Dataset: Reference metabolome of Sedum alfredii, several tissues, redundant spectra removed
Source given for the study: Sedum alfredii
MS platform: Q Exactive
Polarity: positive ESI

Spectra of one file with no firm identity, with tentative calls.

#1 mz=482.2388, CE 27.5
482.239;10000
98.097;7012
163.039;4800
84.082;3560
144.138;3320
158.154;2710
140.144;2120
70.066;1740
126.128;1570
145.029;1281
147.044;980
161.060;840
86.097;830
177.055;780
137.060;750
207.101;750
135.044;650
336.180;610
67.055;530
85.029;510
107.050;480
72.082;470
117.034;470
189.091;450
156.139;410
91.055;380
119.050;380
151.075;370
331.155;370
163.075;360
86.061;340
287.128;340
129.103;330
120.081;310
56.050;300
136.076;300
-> Formula candidates: C24H36NO9+, score 0.82. Under C24H36NO9+: main product ions: 331.155 C19H23O5+, 287.128 C17H19O4+, 189.091 C12H13O2+, 177.055 C10H9O3+, 163.075 C10H11O2+, 163.039 C9H7O3+, 161.060 C10H9O2+, 158.154 C9H20NO+, 156.139 C9H18NO+, 151.075 C9H11O2+, 147.044 C9H7O2+, 145.029 C9H5O2+, 137.060 C8H9O2+, 135.044 C8H7O2+, 119.050 C8H7O+, 117.034 C8H5O+, 107.050 C7H7O+, 91.055 C7H7+, 85.029 C4H5O2+, 67.055 C5H7+.

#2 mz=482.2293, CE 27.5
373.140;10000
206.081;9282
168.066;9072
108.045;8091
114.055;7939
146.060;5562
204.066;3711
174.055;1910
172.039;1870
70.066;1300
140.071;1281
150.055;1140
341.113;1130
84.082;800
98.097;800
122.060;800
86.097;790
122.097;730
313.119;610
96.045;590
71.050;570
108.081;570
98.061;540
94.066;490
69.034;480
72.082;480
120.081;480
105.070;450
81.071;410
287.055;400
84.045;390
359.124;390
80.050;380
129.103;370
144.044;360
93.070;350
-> Low-mass fragments fit 168.066 C8H10NO3+, 146.060 C9H8NO+, 140.071 C7H10NO2+, 122.097 C8H12N+, 122.060 C7H8NO+, 114.055 C5H8NO2+, 108.081 C7H10N+, 108.045 C6H6NO+, 98.097 C6H12N+, 98.061 C5H8NO+, 96.045 C5H6NO+, 86.097 C5H12N+, 84.082 C5H10N+.

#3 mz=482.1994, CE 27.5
352.136;10000 C13H26N3O4S2+ (loss of C6H10O3)
83.049;5059 C5H7O+
149.075;3259 C5H13N2OS+
177.055;2771 C10H9O3+
98.097;2700 C6H12N+
464.189;2020 C19H34N3O6S2+ (loss of H2O)
84.081;1830 C5H10N+
55.054;1760 C4H7+
145.029;1670 C9H5O2+
102.038;1460 C4H8NS+
163.039;1120 C9H7O3+
131.064;910 C5H11N2S+
70.065;870 C4H8N+
140.144;810 C9H18N+
132.048;800 C5H10NOS+
78.037;790 C2H8NS+
335.109;700 C13H23N2O4S2+ (loss of C6H13NO3)
154.087;630 C8H12NO2+
126.128;580 C8H16N+
86.096;500 C5H12N+
117.034;500 C8H5O+
72.044;450 C3H6NO+
86.060;340
114.037;340
142.086;310
158.154;310
129.103;290
231.116;290
55.057;280
85.029;280
261.127;280
142.069;270
61.011;260
144.139;260
70.093;240
72.081;240
-> Likely formula C19H35N3O7S2 ([M+H]+, ion C19H36N3O7S2+). Estimated probability 0.82.
